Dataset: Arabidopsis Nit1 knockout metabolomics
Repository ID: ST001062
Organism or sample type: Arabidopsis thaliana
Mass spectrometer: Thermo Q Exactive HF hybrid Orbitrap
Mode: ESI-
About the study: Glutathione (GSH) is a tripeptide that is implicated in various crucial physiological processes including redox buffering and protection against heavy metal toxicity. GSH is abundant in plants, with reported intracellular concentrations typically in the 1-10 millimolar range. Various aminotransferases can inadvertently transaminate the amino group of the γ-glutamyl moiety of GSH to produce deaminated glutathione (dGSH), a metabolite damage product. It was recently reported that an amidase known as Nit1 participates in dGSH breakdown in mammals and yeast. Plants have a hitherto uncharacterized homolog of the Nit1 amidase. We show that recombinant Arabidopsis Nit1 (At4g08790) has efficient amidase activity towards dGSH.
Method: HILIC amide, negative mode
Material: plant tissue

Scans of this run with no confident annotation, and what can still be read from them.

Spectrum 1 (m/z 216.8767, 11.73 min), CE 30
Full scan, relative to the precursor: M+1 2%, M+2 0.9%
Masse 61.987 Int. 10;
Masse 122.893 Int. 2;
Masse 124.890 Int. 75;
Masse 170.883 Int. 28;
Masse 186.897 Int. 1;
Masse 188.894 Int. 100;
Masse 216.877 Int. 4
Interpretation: Likely inorganic or metal-containing ion. (p = 0.80)

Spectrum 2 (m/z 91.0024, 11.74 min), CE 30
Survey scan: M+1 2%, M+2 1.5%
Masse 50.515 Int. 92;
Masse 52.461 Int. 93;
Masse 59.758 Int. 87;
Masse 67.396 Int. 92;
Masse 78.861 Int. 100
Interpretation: Likely inorganic or metal-containing ion. This scan alone may not settle the call. (p = 0.71)

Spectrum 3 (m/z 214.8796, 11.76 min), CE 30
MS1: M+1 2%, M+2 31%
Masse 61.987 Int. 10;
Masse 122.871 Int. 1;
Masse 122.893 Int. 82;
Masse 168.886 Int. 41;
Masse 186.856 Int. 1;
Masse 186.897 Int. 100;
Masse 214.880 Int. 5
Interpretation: Likely inorganic or metal-containing ion. (p = 0.80)

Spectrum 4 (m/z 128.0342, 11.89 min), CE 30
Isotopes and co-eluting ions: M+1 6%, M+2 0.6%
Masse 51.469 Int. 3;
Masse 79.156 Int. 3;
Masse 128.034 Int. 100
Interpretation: The ion is C5H6NO3-. This scan alone may not settle the call.

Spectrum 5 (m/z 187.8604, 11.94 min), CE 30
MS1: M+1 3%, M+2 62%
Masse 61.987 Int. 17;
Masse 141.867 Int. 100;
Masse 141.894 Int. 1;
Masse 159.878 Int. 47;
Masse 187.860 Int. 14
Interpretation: Likely inorganic or metal-containing ion. (p = 0.80)

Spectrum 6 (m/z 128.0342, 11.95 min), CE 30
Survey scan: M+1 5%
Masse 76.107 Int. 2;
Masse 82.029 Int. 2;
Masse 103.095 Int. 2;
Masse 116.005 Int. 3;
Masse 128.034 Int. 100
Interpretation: Ion formula probably C5H6NO3-.

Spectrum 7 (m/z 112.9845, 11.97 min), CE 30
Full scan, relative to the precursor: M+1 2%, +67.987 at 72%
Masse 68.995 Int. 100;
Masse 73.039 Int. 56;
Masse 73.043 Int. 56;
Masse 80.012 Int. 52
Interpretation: [M-H]- of C2HF3O2, probably Trifluoroacetic acid, O=C(O)C(F)(F)F. Some main peaks are unassigned, so the spectrum may be mixed.

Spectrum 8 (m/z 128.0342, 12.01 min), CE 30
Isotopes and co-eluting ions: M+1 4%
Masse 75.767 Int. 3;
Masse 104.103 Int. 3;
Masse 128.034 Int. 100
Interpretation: The ion is C5H6NO3-. This scan alone may not settle the call.

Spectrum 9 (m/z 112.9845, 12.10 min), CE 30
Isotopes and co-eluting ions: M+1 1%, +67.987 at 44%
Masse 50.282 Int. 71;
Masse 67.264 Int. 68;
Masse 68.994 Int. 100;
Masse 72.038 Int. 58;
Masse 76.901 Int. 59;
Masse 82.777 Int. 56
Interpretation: [M-H]- of C2HF3O2, probably Trifluoroacetic acid, O=C(O)C(F)(F)F. Some main peaks are unassigned, so the spectrum may be mixed.

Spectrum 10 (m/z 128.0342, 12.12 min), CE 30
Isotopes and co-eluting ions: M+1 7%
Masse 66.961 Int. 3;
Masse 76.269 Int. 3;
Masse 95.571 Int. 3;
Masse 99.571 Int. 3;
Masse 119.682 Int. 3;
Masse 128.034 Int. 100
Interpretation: Ion formula probably C5H6NO3-. This scan alone may not settle the call.

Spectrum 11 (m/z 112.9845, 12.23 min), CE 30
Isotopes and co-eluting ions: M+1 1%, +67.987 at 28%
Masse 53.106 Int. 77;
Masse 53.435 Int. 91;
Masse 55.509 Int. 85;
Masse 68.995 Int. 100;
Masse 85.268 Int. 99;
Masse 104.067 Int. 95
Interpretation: Ion formula probably C2F3O2-. This scan alone may not settle the call. Some main peaks are unassigned, so the spectrum may be mixed.

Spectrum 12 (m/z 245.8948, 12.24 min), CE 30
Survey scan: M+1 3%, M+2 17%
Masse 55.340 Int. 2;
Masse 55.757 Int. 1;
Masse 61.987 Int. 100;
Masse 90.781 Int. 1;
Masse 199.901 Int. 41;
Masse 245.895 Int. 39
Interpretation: Likely inorganic or metal-containing ion. This scan alone may not settle the call. (p = 0.78)

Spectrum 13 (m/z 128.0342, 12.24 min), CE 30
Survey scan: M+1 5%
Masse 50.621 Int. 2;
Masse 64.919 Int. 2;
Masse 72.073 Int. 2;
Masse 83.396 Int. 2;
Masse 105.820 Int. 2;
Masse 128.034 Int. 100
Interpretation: Ion formula probably C5H6NO3-. This scan alone may not settle the call.

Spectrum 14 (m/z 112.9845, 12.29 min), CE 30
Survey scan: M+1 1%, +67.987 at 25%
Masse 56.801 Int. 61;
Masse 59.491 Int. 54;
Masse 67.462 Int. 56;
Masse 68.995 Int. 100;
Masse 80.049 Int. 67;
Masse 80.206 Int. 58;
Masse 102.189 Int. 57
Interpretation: Ion formula probably C2F3O2-. This scan alone may not settle the call. Some main peaks are unassigned, so the spectrum may be mixed.

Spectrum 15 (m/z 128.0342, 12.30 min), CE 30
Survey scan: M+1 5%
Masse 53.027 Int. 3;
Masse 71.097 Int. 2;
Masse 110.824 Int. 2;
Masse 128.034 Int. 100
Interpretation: Ion formula probably C5H6NO3-. This scan alone may not settle the call.

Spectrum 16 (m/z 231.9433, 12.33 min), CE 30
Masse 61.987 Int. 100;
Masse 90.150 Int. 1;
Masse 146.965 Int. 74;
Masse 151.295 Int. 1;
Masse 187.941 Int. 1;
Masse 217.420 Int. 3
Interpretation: Likely inorganic or metal-containing ion. (p = 0.80)

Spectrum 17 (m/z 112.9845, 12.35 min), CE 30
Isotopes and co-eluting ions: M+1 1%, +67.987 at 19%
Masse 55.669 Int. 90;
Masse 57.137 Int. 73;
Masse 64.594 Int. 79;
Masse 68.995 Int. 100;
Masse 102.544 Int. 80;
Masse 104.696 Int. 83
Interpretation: The ion is C2F3O2-. This scan alone may not settle the call. Some main peaks are unassigned, so the spectrum may be mixed.

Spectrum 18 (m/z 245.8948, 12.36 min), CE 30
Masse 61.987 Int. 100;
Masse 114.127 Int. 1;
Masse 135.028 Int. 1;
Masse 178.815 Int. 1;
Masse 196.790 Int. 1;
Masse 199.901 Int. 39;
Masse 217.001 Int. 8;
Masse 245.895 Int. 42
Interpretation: Likely inorganic or metal-containing ion. This scan alone may not settle the call. (p = 0.78)

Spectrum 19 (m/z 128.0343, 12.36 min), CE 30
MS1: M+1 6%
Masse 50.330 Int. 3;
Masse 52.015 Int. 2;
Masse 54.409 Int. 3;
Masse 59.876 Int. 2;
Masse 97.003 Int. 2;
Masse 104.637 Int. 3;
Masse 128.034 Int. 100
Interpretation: Ion formula probably C5H6NO3-. This scan alone may not settle the call.

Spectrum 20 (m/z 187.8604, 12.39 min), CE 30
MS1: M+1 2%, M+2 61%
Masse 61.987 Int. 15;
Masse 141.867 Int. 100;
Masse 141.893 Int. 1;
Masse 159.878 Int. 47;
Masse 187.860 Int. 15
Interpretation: Likely inorganic or metal-containing ion. (p = 0.80)

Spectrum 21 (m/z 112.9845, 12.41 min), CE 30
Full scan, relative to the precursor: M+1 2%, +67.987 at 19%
Masse 68.994 Int. 100 = CF3-;
Masse 82.558 Int. 58
Interpretation: [M-H]- of C2HF3O2, probably Trifluoroacetic acid, O=C(O)C(F)(F)F. Likely class: Carboxylic acids and derivatives. This scan alone may not settle the call. (p = 0.77).
Candidates for C2HF3O2 [M-H]-, with the chance of each: Trifluoroacetic acid, O=C(O)C(F)(F)F: 0.77; other: 0.23

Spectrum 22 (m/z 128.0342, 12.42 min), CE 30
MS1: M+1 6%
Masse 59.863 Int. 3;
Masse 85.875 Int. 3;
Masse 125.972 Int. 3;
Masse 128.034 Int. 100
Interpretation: Ion formula probably C5H6NO3-. This scan alone may not settle the call.

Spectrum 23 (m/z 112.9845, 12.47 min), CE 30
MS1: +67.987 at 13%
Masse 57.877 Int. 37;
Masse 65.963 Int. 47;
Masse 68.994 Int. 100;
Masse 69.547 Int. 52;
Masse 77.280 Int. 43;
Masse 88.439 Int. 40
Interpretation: The ion is C2F3O2-. This scan alone may not settle the call. Some main peaks are unassigned, so the spectrum may be mixed.

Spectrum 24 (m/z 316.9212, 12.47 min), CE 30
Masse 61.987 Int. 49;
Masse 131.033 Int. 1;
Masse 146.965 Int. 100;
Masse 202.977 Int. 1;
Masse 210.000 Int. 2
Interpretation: Likely inorganic or metal-containing ion. (p = 0.65)

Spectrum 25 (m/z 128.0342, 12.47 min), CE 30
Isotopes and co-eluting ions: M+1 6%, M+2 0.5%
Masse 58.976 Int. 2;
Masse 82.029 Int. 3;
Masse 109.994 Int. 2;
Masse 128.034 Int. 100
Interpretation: Ion formula probably C5H6NO3-.

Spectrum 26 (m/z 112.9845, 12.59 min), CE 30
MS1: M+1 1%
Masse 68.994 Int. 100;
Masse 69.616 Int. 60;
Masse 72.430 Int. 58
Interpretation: The ion is C2F3O2-. This scan alone may not settle the call. Some main peaks are unassigned, so the spectrum may be mixed.

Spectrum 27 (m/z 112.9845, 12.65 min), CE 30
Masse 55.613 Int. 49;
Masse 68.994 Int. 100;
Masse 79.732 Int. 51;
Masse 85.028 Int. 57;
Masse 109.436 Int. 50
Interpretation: The ion is C2F3O2-. This scan alone may not settle the call. Some main peaks are unassigned, so the spectrum may be mixed.

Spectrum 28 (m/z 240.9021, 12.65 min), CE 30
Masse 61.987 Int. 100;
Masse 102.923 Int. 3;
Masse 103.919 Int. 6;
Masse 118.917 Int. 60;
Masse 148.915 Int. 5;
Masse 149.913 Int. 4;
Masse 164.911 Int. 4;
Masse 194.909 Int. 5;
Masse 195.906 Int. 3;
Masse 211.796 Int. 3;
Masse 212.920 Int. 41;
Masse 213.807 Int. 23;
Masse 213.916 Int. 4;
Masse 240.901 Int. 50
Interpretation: Likely inorganic or metal-containing ion. (p = 0.80)

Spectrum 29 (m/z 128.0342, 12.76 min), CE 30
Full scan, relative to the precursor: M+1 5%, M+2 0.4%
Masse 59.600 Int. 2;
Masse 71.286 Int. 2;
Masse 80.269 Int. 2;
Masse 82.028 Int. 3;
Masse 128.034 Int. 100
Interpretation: Ion formula probably C5H6NO3-. This scan alone may not settle the call.
